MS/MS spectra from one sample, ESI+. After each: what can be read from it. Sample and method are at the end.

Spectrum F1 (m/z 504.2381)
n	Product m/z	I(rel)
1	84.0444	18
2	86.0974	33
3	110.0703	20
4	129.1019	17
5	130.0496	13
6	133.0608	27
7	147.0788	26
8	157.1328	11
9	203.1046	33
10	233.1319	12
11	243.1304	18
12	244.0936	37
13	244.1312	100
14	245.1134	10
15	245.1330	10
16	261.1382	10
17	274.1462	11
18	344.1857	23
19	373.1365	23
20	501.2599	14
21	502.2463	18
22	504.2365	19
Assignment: By mass alone: 130.0496 C5H8NO3+, 86.0974 C5H12N+, 84.0444 C4H6NO+. Eluted at 82 s.

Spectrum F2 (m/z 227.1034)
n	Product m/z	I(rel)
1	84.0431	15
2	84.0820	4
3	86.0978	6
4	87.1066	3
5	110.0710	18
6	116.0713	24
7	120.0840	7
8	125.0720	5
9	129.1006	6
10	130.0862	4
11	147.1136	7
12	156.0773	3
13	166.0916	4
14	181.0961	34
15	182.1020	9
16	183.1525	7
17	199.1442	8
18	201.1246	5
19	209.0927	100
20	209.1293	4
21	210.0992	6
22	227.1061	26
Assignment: The ion is C10H15N2O4+. This scan alone may not settle the call. Eluted at 37 s.
Peak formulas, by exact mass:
- 209.0927 = C10H13N2O3+
- 181.0961 = C9H13N2O2+
- 125.0720 = C6H9N2O+
- 116.0713 = C5H10NO2+

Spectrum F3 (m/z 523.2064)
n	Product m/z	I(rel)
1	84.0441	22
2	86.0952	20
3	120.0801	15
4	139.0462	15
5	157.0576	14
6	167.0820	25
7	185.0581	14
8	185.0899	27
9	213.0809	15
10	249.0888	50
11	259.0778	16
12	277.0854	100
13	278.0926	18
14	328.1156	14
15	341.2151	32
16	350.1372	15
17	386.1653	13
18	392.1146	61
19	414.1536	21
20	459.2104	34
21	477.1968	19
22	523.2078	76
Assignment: Ion C20H35N4O10S+, likely [M+H]+ of C20H34N4O10S; structure open. Class: Polypeptides. Eluted at 84 s.
Peak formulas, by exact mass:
- 523.2078 = precursor
- 386.1653 = C18H28NO6S+
- 350.1372 = C13H24N3O6S+
- 278.0926 = C16H12N3O2+
- 249.0888 = C12H13N2O4+
- 213.0809 = C8H13N4OS+
- 167.0820 = C8H11N2O2+
- 120.0801 = C8H10N+
- 84.0441 = C4H6NO+

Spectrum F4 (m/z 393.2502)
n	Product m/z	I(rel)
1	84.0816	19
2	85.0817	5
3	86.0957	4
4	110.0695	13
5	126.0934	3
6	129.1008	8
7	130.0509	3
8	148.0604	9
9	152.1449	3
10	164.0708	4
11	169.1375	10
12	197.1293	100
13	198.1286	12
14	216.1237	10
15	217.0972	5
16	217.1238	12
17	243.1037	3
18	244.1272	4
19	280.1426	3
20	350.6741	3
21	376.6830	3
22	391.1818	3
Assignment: Best ion formula, uncertain: C20H33N4O4+. Eluted at 105 s.
Peak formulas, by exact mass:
- 217.1238 = C14H17O2+
- 217.0972 = C12H13N2O2+
- 216.1237 = C10H18NO4+
- 198.1286 = C14H16N+
- 197.1293 = C10H17N2O2+
- 164.0708 = C9H10NO2+
- 148.0604 = C5H10NO4+
- 86.0957 = C5H12N+
- 84.0816 = C5H10N+

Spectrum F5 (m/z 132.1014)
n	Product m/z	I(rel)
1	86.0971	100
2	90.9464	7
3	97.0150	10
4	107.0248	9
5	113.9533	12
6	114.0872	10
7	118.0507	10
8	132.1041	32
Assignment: Best ion formula, uncertain: C6H14NO2+. Eluted at 287 s.
Peak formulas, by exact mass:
- 86.0971 = C5H12N+

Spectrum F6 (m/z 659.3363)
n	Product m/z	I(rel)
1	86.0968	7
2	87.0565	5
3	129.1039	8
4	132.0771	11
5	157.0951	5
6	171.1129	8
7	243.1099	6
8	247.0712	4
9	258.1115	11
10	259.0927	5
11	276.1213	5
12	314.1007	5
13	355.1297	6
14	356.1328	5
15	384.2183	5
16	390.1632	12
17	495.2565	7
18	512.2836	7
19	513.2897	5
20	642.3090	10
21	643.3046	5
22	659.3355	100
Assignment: Ion C27H47N8O11+, likely [M+H]+ of C27H46N8O11; structure open. This scan alone may not settle the call. Eluted at 107 s.
Peak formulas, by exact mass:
- 659.3355 = precursor
- 643.3046 = C26H43N8O11+
- 642.3090 = C27H44N7O11+
- 390.1632 = C14H24N5O8+
- 276.1213 = C11H14N7O2+
- 247.0712 = C12H11N2O4+
- 171.1129 = C8H15N2O2+
- 132.0771 = C4H10N3O2+
- 86.0968 = C5H12N+

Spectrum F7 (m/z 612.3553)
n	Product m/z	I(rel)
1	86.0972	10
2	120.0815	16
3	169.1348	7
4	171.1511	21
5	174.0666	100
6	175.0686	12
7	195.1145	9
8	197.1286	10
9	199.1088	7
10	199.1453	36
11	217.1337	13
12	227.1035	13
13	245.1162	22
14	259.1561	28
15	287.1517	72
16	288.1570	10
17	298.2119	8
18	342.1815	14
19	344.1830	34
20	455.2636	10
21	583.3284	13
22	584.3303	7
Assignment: By mass alone: 169.1348 C9H17N2O+, 120.0815 C8H10N+, 86.0972 C5H12N+. Eluted at 173 s.

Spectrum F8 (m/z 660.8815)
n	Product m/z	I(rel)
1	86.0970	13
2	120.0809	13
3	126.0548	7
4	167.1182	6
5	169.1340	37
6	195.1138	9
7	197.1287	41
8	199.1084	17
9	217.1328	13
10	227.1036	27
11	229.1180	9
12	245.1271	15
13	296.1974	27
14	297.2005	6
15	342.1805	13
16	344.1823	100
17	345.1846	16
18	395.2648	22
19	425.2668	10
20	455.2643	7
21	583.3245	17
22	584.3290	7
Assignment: By mass alone: 169.1340 C9H17N2O+, 120.0809 C8H10N+, 86.0970 C5H12N+. Eluted at 174 s.

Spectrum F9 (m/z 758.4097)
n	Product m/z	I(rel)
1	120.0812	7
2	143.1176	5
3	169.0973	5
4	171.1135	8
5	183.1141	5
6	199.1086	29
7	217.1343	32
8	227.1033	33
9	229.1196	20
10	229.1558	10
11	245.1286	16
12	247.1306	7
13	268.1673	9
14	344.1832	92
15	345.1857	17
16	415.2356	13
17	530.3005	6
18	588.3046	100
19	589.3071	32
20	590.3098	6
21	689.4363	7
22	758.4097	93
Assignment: Ion C37H56N7O10+, likely [M+H]+ of C37H55N7O10; structure open. Class: Carboxylic acids and derivatives. Eluted at 162 s.
Peak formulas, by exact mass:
- 758.4097 = precursor
- 245.1286 = C14H17N2O2+
- 229.1558 = C11H21N2O3+
- 217.1343 = C13H17N2O+
- 199.1086 = C9H15N2O3+
- 183.1141 = C9H15N2O2+
- 171.1135 = C8H15N2O2+
- 169.0973 = C8H13N2O2+
- 143.1176 = C7H15N2O+
- 120.0812 = C8H10N+
Possible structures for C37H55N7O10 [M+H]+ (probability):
- CC(NC(=O)C(N)C(C)C)C(=O)N1CCCC1C(=O)NC(Cc1ccccc1)C(=O)N1CCCC1C(=O)NC(CCC(=O)O)C(=O)NC(C(=O)O)C(C)C (in silico) 0.22
- other 0.78

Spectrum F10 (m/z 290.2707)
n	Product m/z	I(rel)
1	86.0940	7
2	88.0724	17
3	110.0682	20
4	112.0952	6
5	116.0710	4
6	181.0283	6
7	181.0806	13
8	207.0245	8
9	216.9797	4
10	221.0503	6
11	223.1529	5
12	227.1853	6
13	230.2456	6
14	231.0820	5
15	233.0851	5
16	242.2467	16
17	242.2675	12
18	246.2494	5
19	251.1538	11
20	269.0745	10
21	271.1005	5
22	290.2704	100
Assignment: Best ion formula, uncertain: C16H36NO3+. This scan alone may not settle the call. Eluted at 219 s.

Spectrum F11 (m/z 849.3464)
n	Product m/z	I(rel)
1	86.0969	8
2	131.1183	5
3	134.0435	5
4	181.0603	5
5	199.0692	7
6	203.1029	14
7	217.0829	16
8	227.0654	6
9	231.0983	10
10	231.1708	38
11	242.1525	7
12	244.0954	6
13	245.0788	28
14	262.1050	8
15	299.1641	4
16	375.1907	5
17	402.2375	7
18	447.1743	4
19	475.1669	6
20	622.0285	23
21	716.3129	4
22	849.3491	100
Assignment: Best ion formula, uncertain: C33H53N8O18+. Eluted at 69 s.
Peak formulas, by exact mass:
- 849.3491 = precursor
- 299.1641 = C19H23O3+
- 245.0788 = C10H9N6O2+
- 244.0954 = C10H10N7O+
- 231.1708 = C11H23N2O3+
- 227.0654 = C9H11N2O5+
- 181.0603 = C8H9N2O3+
- 131.1183 = C6H15N2O+
- 86.0969 = C5H12N+

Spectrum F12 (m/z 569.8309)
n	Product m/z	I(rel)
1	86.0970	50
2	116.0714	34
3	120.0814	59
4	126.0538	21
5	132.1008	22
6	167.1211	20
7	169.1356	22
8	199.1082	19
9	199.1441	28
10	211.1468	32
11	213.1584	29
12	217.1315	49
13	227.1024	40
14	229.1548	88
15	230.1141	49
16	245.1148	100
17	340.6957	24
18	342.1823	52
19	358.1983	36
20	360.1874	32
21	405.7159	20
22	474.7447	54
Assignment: By mass alone: 120.0814 C8H10N+, 116.0714 C5H10NO2+, 86.0970 C5H12N+. Eluted at 173 s.

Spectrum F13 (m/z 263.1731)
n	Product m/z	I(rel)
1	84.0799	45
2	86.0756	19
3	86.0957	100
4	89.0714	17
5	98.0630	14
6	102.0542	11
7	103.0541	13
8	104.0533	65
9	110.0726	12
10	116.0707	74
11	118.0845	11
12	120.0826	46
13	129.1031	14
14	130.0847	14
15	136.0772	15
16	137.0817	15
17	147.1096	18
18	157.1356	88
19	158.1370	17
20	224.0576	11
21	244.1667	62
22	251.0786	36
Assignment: By mass alone: 129.1031 C6H13N2O+, 116.0707 C5H10NO2+, 102.0542 C4H8NO2+, 89.0714 C3H9N2O+, 86.0957 C5H12N+, 84.0799 C5H10N+. Eluted at 114 s.

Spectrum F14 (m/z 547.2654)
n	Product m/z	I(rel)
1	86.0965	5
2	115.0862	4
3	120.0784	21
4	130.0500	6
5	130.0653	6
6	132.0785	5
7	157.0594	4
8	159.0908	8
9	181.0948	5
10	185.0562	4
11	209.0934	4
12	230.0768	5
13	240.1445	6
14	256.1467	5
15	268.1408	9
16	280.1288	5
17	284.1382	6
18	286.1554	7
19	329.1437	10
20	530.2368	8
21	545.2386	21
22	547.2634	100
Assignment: Losses from the precursor: NH3 to 530.2368. By mass alone: 130.0653 C9H8N+, 130.0500 C5H8NO3+, 115.0862 C5H11N2O+, 86.0965 C5H12N+. Eluted at 90 s.

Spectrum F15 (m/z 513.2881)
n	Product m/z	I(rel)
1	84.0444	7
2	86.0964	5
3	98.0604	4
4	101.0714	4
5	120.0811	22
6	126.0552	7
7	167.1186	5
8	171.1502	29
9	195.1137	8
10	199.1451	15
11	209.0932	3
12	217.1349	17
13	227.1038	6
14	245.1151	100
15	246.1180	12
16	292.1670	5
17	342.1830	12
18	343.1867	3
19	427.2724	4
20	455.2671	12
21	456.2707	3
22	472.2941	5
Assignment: By mass alone: 171.1502 C9H19N2O+, 120.0811 C8H10N+, 84.0444 C4H6NO+. Eluted at 163 s.

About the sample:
Organism: Escherichia coli
Mass spectrometer: maXis 4G
Preparation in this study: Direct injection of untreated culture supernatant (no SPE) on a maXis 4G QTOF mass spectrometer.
Material: culture supernatant
Extract: untreated, no SPE
Method: direct injection, maXis 4G
Setting: American Gut bloom isolates
Study: AMG Bloom Attack untreated supernatant
